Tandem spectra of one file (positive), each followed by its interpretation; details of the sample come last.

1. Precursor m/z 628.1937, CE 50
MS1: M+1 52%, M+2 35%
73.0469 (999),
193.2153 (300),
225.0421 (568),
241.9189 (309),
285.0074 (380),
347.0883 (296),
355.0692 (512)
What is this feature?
Likely siloxane background ion. Confidence 0.95. Retention 0.7 min.

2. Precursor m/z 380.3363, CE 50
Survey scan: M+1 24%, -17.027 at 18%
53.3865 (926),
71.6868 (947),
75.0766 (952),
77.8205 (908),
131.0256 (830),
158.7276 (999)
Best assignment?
Ion formula probably C20H46NO5+. This scan alone may not settle the call. Some main peaks are unassigned, so the spectrum may be mixed. Retention 0.7 min.

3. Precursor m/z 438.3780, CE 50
89.0598 (999),
92.9420 (250),
102.0461 (270) "C8H6+•",
149.8299 (279),
188.0069 (277)
What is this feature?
C23H52NO6+; most likely C23H48O6 as [M+NH4]+. No structure assigned. Likely class: Organooxygen compounds. This scan alone may not settle the call. Confidence 0.92. The spectrum may be mixed. Retention 0.8 min.
Chance of each structure for C23H48O6 [M+NH4]+: 2-[2-[2-[2-(2-tridecoxyethoxy)ethoxy]ethoxy]ethoxy]ethanol, CCCCCCCCCCCCCOCCOCCOCCOCCOCCO (30%); something else (70%)

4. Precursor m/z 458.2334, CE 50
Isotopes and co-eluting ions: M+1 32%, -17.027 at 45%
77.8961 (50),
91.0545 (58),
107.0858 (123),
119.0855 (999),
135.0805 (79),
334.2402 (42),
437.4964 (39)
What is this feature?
Small ions: 135.0805 C9H11O+, 119.0855 C9H11+, 107.0858 C8H11+, 91.0545 C7H7+. Tentative formulas, best first: C17H36N3O11+ (score 0.11, explains 75%). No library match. Retention 0.8 min.

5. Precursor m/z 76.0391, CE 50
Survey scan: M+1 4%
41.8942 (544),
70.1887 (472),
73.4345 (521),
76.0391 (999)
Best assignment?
Ion formula probably C2H6NO2+. This scan alone may not settle the call. Some main peaks are unassigned, so the spectrum may be mixed. Retention 0.7 min.

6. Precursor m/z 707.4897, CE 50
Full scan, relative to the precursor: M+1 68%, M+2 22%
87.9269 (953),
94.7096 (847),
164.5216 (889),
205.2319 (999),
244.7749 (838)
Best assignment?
Ion formula probably C35H72NaO12+. This ion alone may not settle the call. Some main peaks are unassigned, so the spectrum may be mixed. Retention 0.7 min.

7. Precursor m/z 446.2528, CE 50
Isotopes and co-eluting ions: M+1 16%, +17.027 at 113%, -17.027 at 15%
61.9264 (177),
65.0641 (149),
105.0703 (196) "C8H9+",
107.0857 (290) "C8H11+",
119.0856 (999) "C9H11+",
135.0806 (411) "C9H11O+"
Best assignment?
C25H36NO6+; most likely C25H32O6 as [M+NH4]+. No structure assigned. Confidence 0.86. Retention 0.8 min.
Chance of each structure for C25H32O6 [M+NH4]+: Cc1ccc(C2OC(C(O)CO)C3OC(c4ccc(C)c(C)c4)OC(C)C3O2)cc1C (13%); Cc1ccc(C2OC3COC(c4ccc(C(C)C)cc4)OC3C(C(O)CO)O2)cc1C (9%); Cc1ccc(C2OCC3OC(c4ccc(C(C)C)cc4)OC(C(O)CO)C3O2)cc1C (5%); something else (73%)

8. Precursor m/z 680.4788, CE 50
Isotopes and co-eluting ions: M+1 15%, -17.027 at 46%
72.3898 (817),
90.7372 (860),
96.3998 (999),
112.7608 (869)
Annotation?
The ion is C42H67NO4P+. This scan alone may not settle the call. Some main peaks are unassigned, so the spectrum may be mixed. Retention 0.7 min.

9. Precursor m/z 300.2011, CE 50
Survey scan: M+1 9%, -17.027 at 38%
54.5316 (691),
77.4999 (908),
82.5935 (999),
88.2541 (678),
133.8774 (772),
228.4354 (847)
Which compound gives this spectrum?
Ion formula probably C12H30NO7+. This scan alone may not settle the call. Some main peaks are unassigned, so the spectrum may be mixed. Retention 0.8 min.

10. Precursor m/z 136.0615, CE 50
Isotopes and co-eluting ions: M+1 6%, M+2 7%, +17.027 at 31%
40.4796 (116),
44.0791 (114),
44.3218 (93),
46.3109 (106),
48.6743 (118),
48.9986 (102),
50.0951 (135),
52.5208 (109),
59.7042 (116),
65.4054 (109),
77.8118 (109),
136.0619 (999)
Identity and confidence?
The ion is C5H6N5+. This scan alone may not settle the call. Some main peaks are unassigned, so the spectrum may be mixed. Retention 0.7 min.

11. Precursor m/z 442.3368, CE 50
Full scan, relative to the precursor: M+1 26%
57.0334 (72) "C3H5O+",
59.0491 (999) "C3H7O+",
91.0548 (45) "C7H7+",
117.0425 (39),
117.0911 (55) "C6H13O2+",
119.0855 (766) "C9H11+",
120.0889 (442),
133.0657 (42) "C9H9O+"
Which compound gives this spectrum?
[M+NH4]+ of C21H44O8; best candidate, uncertain: PPG (7), CC(O)COC(C)COC(C)COC(C)COC(C)COC(C)COC(C)CO. Confidence 0.57. Retention 0.8 min.
Chance of each structure for C21H44O8 [M+NH4]+: PPG (7), CC(O)COC(C)COC(C)COC(C)COC(C)COC(C)COC(C)CO (57%); something else (43%)

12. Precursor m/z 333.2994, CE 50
57.0697 (434) "C4H9+",
58.0650 (419),
71.0853 (241) "C5H11+",
85.1011 (77) "C6H13+",
89.0598 (220),
91.0541 (999) "C7H7+",
92.0574 (370),
124.9095 (33),
136.9350 (39),
240.2672 (96),
241.2726 (238)
Which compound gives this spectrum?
[M+H]+ of C19H40O4; a weak lead is 2-[2-(2-tridecoxyethoxy)ethoxy]ethanol, CCCCCCCCCCCCCOCCOCCOCCO or something close to it. Confidence 0.52. The spectrum may be mixed. Retention 0.8 min.
Chance of each structure for C19H40O4 [M+H]+: 2-[2-(2-tridecoxyethoxy)ethoxy]ethanol, CCCCCCCCCCCCCOCCOCCOCCO (52%); 2-[2-[2-(11-methyldodecoxy)ethoxy]ethoxy]ethanol, CC(C)CCCCCCCCCCOCCOCCOCCO (3%); something else (45%)

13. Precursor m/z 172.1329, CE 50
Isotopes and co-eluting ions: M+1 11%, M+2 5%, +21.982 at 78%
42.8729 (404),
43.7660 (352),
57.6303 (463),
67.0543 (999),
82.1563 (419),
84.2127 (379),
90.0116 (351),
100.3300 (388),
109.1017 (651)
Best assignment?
The ion is C9H18NO2+. Some main peaks are unassigned, so the spectrum may be mixed. Retention 0.7 min.

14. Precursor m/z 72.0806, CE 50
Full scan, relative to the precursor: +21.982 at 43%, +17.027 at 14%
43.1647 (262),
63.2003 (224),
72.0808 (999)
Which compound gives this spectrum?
The ion is C4H10N+. This scan alone may not settle the call. Retention 0.7 min.

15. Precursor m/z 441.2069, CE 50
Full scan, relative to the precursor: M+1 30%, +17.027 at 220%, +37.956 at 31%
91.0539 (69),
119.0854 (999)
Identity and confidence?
Small ions: 119.0854 C9H11+, 91.0539 C7H7+. No formula scored well. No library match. Retention 0.8 min.

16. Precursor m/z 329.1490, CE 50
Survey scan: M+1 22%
98.9840 (301),
155.0849 (234) "C12H11+",
209.1072 (258) "C14H13N2+",
211.0869 (265) "C13H11N2O+",
227.1177 (378) "C14H15N2O+",
239.0801 (378),
240.0891 (613) "C14H12N2O2+•",
253.0968 (440) "C15H13N2O2+ (C3H8O2 lost)",
254.1049 (317) "C15H14N2O2+•",
255.1138 (999),
269.1278 (536) "C16H17N2O2+ (C2H4O2 lost)",
282.0989 (244) "C16H14N2O3+•",
297.1237 (577) "C17H17N2O3+ (CH4O lost)",
301.1533 (250)
What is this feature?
C18H21N2O4+; most likely C18H20N2O4 as [M+H]+. No structure assigned. Confidence 0.86. Retention 0.8 min.
Chance of each structure for C18H20N2O4 [M+H]+: C=CC1=C(C)C(=O)NC1=Cc1[nH]c(C=O)c(CCC(=O)OC)c1C (13%); CCC1=C2CCc3c([nH]c(C=O)c3CCC(=O)OC)C=C2NC1=O (6%); C=CC1=C(C)C(=Cc2[nH]c(C=O)c(CCC(=O)OC)c2C)NC1=O (5%); something else (76%)

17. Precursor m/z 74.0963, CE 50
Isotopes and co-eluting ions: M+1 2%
46.0650 (112) "C2H8N+ (C2H4 lost)",
50.9941 (8),
56.0492 (8),
57.0695 (9) "C4H9+ (NH3 lost)",
58.9153 (7),
74.0963 (999) "C4H12N+ (precursor)"
Which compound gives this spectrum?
The ion is C4H12N+. Likely class: Organonitrogen compounds. Confidence 1.00. Retention 0.8 min.

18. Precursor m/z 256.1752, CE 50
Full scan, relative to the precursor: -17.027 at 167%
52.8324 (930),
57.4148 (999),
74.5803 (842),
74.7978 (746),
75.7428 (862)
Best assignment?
The ion is C10H26NO6+. This scan alone may not settle the call. Some main peaks are unassigned, so the spectrum may be mixed. Retention 0.8 min.

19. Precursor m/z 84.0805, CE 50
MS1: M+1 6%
40.6417 (165),
42.0338 (999) "C2H4N+ (C3H6 lost)",
52.7702 (162),
55.8062 (147),
56.2084 (169),
70.9301 (141)
Annotation?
The ion is C5H10N+. This scan alone may not settle the call. Confidence 0.98. Retention 0.8 min.
Chance of each structure for C5H9N [M+H]+: Pentanenitrile, CCCCC#N (13%); something else (87%)

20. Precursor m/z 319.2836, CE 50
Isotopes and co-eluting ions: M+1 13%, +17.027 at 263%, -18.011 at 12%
53.0858 (337),
57.0698 (613) "C4H9+",
69.2894 (454),
71.0855 (999) "C5H11+",
89.0598 (617),
95.4950 (347)
Best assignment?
The ion is C18H39O4+. Likely class: Organooxygen compounds. Confidence 1.00. Retention 0.8 min.
Chance of each structure for C18H38O4 [M+H]+: Triethylene Glycol Monododecyl Ether, CCCCCCCCCCCCOCCOCCOCCO (29%); 2-[2-[2-(10-methylundecoxy)ethoxy]ethoxy]ethanol, CC(C)CCCCCCCCCOCCOCCOCCO (5%); something else (66%)

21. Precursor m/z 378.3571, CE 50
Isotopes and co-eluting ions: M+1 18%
56.9976 (614) "C2HO2+",
93.0698 (999) "C7H9+",
104.3912 (606),
121.1012 (846) "C9H13+",
154.5647 (618)
Identity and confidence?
[M+NH4]+ of C21H44O4; a weak lead is 2-[2-(2-pentadecoxyethoxy)ethoxy]ethanol, CCCCCCCCCCCCCCCOCCOCCOCCO or something close to it. This scan alone may not settle the call. Confidence 0.51. Retention 0.7 min.
Chance of each structure for C21H44O4 [M+NH4]+: 2-[2-(2-pentadecoxyethoxy)ethoxy]ethanol, CCCCCCCCCCCCCCCOCCOCCOCCO (26%); something else (74%)

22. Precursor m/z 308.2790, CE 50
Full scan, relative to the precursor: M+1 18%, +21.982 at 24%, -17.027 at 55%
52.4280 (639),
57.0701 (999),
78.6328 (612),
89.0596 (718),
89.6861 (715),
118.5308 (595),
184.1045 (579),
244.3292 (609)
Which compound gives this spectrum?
The ion is C16H38NO4+. This ion alone may not settle the call. Some main peaks are unassigned, so the spectrum may be mixed. Retention 0.8 min.

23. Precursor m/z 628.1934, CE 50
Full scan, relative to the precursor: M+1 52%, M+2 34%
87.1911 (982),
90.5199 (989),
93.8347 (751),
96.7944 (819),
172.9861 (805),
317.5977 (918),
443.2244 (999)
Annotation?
Likely siloxane background ion. This scan alone may not settle the call. Confidence 0.93. Retention 0.7 min.

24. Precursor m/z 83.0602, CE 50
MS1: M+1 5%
41.4964 (20),
42.0338 (999) "C2H4N+ (C2H3N lost)",
72.1097 (23),
78.0021 (22),
83.0603 (173) "C4H7N2+ (precursor)"
Annotation?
The ion is C4H7N2+. This scan alone may not settle the call. Confidence 0.98. Retention 0.7 min.

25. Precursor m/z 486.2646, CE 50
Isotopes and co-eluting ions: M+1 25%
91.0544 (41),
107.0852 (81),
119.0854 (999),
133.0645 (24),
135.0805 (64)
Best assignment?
Small ions: 135.0805 C9H11O+, 119.0854 C9H11+, 107.0852 C8H11+. No formula scored well. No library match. Retention 0.8 min.

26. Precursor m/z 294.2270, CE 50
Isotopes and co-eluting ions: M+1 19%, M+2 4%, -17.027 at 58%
55.0542 (113) "C4H7+",
57.0698 (516) "C4H9+",
67.0543 (231) "C5H7+",
79.0544 (108) "C6H7+",
81.0696 (137) "C6H9+",
83.0490 (117) "C5H7O+",
92.0316 (97),
93.0701 (187) "C7H9+",
95.0486 (105) "C6H7O+",
95.0850 (171) "C7H11+",
121.1005 (128) "C9H13+",
171.1375 (999),
277.2159 (348),
292.3324 (98)
Annotation?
Ion formula probably C14H32NO5+. This scan alone may not settle the call. Confidence 0.87. Retention 0.8 min.
Chance of each structure for C14H28O5 [M+NH4]+: 2-[2-(2-hydroxyethoxy)ethoxy]ethyl 6-methylheptanoate, CC(C)CCCCC(=O)OCCOCCOCCO (12%); 2-[2-(2-hydroxyethoxy)ethoxy]ethyl octanoate, CCCCCCCC(=O)OCCOCCOCCO (5%); 2-[2-(2-hydroxyethoxy)ethoxy]ethyl 2-ethylhexanoate, CCCCC(CC)C(=O)OCCOCCOCCO (3%); something else (80%)

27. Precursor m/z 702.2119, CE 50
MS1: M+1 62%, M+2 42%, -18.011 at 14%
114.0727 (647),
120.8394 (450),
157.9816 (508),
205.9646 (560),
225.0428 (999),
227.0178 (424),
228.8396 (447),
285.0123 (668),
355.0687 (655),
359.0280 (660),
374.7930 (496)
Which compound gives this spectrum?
Likely siloxane background ion. This scan alone may not settle the call. Confidence 0.93. Retention 0.7 min.

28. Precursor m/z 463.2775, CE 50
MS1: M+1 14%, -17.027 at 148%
58.0833 (227),
119.0851 (999) "C9H11+",
120.0890 (698),
121.0923 (287),
136.0838 (201),
417.3716 (221)
What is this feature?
Ion formula probably C25H39N2O6+. This ion alone may not settle the call. Confidence 0.80. Retention 0.8 min.

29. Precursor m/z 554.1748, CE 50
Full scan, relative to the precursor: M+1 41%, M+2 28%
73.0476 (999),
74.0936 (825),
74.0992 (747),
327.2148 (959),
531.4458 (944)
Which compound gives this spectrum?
Likely siloxane background ion. This scan alone may not settle the call. Confidence 0.93. Retention 0.7 min.

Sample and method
Source: Plasmodium falciparum in human red blood cells
Instrument: Thermo Orbitrap Exploris 240
Sample: health: infected; material: red blood cells; treatment: vehicle (DMSO); strain: PfD7-GFP; time: 8 h; chromatography: HILIC; Atlantis Premier BEH Z-HILIC (100 x 2.1mm, 1.7um)
Data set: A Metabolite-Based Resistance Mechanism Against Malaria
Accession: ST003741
